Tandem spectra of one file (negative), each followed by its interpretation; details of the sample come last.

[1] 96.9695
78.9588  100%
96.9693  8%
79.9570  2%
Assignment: Ion formula probably H2O4P-. Another ion of the same compound would help confirm this. Estimated probability 0.67. Eluted at 49 s. Energy setting: 35.
Peak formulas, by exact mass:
- m/z 78.9588 O3P- (loss of H2O)
- m/z 96.9693 H2O4P- (precursor)

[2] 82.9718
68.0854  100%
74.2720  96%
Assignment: Likely inorganic or metal-containing ion. A better scan would help confirm this. Estimated probability 0.78. Eluted at 50 s. Energy setting: 35.

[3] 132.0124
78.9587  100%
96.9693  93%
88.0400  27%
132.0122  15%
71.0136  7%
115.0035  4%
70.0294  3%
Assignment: Likely inorganic or metal-containing ion. Estimated probability 0.80. Eluted at 52 s. Energy setting: 35.

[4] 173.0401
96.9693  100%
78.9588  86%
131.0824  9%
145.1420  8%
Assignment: Likely inorganic or metal-containing ion. Estimated probability 0.80. Eluted at 53 s. Energy setting: 35.

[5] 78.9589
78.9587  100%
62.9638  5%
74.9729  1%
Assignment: Composition O3P-; not identified further. May be an in-source fragment. Eluted at 53 s. Energy setting: 35.

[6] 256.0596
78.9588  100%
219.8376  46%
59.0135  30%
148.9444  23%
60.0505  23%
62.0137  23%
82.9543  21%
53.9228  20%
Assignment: Likely N-acetylglucosamine, CC(=O)NC1C(O)OC(CO)C(O)C1O or a close isomer (C8H15NO6, [M+Cl]-). A better scan would help confirm this. Estimated probability 0.77. Eluted at 54 s. Energy setting: 35.
Possible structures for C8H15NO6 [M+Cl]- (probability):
- N-acetylglucosamine, CC(=O)NC1C(O)OC(CO)C(O)C1O: 0.30
- not listed: 0.70
Peak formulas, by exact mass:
- m/z 59.0135 C2H3O2-
- m/z 78.9588 CClO2-
- m/z 82.9543 ClO3-

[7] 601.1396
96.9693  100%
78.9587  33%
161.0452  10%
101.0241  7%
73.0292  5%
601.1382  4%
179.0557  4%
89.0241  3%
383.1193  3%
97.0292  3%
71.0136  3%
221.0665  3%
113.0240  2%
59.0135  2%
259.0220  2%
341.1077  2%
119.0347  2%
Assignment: Tentative formulas, best first: C18H34O20P- (100% of fragment height); C29H31O10P2- (100% of fragment height); C19H30N4O16P- (100% of fragment height). If right, neutral C18H35O20P, [M-H]-. Assuming C18H34O20P-: main product ions: 161.0452 C6H9O5-, 101.0241 C4H5O3-, 96.9693 H2O4P-, 78.9587 O3P-, 73.0292 C3H5O2-. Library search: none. Eluted at 54 s. Energy setting: 35.

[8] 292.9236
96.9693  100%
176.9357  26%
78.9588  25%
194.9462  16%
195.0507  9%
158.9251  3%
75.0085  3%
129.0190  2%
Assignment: Likely inorganic or metal-containing ion. Estimated probability 0.80. Eluted at 55 s. Energy setting: 35.

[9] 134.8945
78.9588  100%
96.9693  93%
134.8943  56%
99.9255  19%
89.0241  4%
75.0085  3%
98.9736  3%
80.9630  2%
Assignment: Likely inorganic or metal-containing ion. Estimated probability 0.80. Eluted at 55 s. Energy setting: 35.

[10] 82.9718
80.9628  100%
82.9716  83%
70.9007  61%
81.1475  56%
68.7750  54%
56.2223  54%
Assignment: Likely inorganic or metal-containing ion. A better scan would help confirm this. Estimated probability 0.78. Eluted at 56 s. Energy setting: 35.

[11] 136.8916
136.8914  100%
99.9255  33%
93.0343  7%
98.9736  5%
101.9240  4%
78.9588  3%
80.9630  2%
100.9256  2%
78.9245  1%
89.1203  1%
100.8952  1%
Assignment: Likely inorganic or metal-containing ion. Estimated probability 0.80. Eluted at 56 s. Energy setting: 35.

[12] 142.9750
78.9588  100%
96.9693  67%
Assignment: Ion formula probably CH4O6P-. Estimated probability 0.87. Eluted at 56 s. Energy setting: 35.
Peak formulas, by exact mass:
- m/z 78.9588 O3P- (loss of CH2O2 + H2O)
- m/z 96.9693 H2O4P- (loss of CH2O2)

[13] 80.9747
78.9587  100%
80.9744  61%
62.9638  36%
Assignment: Composition H2O3P-; not identified further. May be an in-source fragment. Eluted at 56 s. Energy setting: 35.

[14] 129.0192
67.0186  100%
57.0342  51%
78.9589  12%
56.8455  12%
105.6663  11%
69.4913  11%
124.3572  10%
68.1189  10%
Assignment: Composition C5H5O4-; not identified further. Estimated probability 0.97. Eluted at 57 s. Energy setting: 35.
Peak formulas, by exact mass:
- m/z 57.0342 C3H5O- (loss of C2O3)
- m/z 67.0186 C4H3O- (loss of CH2O3)

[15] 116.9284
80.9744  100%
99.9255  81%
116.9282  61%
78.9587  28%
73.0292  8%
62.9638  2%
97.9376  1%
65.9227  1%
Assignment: Likely inorganic or metal-containing ion. Estimated probability 0.80. Eluted at 57 s. Energy setting: 35.

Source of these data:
Source: Homo sapiens
Mass spectrometer: Thermo Fusion Tribrid Orbitrap
This injection: clinical group: ulcerative colitis; treatment: after FMT-AID; material: colon biopsy; sample source: Biopsy; chromatography: Reversed phase; ACQUITY UPLC CSH C18 (100 x 1 mm, 1.7 um); factor: Post-FMT
Study: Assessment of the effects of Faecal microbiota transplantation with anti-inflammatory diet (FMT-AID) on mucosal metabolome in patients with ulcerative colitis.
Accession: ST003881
